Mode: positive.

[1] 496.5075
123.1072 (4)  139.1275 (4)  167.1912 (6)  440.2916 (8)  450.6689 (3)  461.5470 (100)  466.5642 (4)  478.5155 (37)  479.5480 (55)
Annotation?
Reads as inorganic or metal-containing ion. tR 59.3 min.

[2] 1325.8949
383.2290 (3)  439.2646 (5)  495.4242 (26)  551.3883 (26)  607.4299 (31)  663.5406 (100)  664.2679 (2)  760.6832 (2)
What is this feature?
Best ion formula, uncertain: C84H127O8P2+. Another ion of the same compound would help confirm this. Some main peaks are unassigned, so the spectrum may be mixed. tR 59.6 min.

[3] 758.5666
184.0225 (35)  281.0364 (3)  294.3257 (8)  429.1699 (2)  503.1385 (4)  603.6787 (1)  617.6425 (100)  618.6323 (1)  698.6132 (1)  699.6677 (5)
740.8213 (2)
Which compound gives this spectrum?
Best ion formula, uncertain: C42H81NO8P+. Some main peaks are unassigned, so the spectrum may be mixed. tR 59.3 min.

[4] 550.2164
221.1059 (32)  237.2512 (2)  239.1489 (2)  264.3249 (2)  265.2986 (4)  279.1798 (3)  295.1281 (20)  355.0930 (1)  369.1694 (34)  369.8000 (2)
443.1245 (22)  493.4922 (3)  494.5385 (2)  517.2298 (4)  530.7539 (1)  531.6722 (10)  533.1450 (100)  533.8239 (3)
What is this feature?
Reads as siloxane background ion. A better scan would help confirm this. tR 59.5 min.

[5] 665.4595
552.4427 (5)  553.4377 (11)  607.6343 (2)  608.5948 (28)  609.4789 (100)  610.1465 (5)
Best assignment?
The ion is C42H64O4P+. What was isolated is the M+2 isotope of that ion. tR 59.5 min.

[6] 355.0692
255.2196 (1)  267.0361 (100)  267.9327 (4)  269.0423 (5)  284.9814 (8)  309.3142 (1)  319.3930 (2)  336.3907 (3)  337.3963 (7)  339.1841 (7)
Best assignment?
Reads as siloxane background ion. A better scan would help confirm this. tR 59.4 min.

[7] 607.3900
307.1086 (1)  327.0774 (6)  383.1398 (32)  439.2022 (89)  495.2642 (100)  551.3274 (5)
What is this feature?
Likely formula C38H55O4P ([M+H]+, ion C38H56O4P+). Class: Organic phosphoric acids and derivatives. tR 59.6 min.
Peak assignments: m/z 383.1398 C22H24O4P+ | m/z 439.2022 C26H32O4P+ | m/z 495.2642 C30H40O4P+ | m/z 551.3274 C34H48O4P+ (loss of C4H8)
Candidates for C38H55O4P [M+H]+, with the chance of each: 0.16 CC(C)(C)c1ccc(OP(=O)(Oc2ccc(C(C)(C)C)cc2C(C)(C)C)Oc2ccc(C(C)(C)C)cc2C(C)(C)C)cc1 (in silico) | 0.04 (2-tert-butylphenyl) bis(2,4-ditert-butylphenyl) phosphate, CC(C)(C)c1ccc(OP(=O)(Oc2ccccc2C(C)(C)C)Oc2ccc(C(C)(C)C)cc2C(C)(C)C)c(C(C)(C)C)c1 | 0.80 other

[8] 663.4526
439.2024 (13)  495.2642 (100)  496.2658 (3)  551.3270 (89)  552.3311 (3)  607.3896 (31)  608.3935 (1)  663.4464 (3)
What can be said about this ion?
[M+H]+ of C42H63O4P; probably Tris(2,4-di-tert-butylphenyl)phosphate, CC(C)(C)c1ccc(OP(=O)(Oc2ccc(C(C)(C)C)cc2C(C)(C)C)Oc2ccc(C(C)(C)C)cc2C(C)(C)C)c(C(C)(C)C)c1 or a near isomer. Class: Organic phosphoric acids and derivatives. tR 59.5 min.
Peak assignments: m/z 439.2024 C26H32O4P+ | m/z 495.2642 C30H40O4P+ | m/z 551.3270 C34H48O4P+ | m/z 607.3896 C38H56O4P+ (loss of C4H8) | m/z 663.4464 C42H64O4P+ precursor
Candidates for C42H63O4P [M+H]+, with the chance of each: 0.40 Tris(2,4-di-tert-butylphenyl)phosphate, CC(C)(C)c1ccc(OP(=O)(Oc2ccc(C(C)(C)C)cc2C(C)(C)C)Oc2ccc(C(C)(C)C)cc2C(C)(C)C)c(C(C)(C)C)c1 | 0.04 tris(3,5-ditert-butylphenyl) phosphate, CC(C)(C)c1cc(OP(=O)(Oc2cc(C(C)(C)C)cc(C(C)(C)C)c2)Oc2cc(C(C)(C)C)cc(C(C)(C)C)c2)cc(C(C)(C)C)c1 | 0.56 other

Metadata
Organism: Homo sapiens
Acquired on: LTQ Orbitrap Velos
Time: 0 h
Treatment: mock infection (control)
Method: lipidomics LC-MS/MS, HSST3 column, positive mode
Material: primary lung fibroblasts
Project: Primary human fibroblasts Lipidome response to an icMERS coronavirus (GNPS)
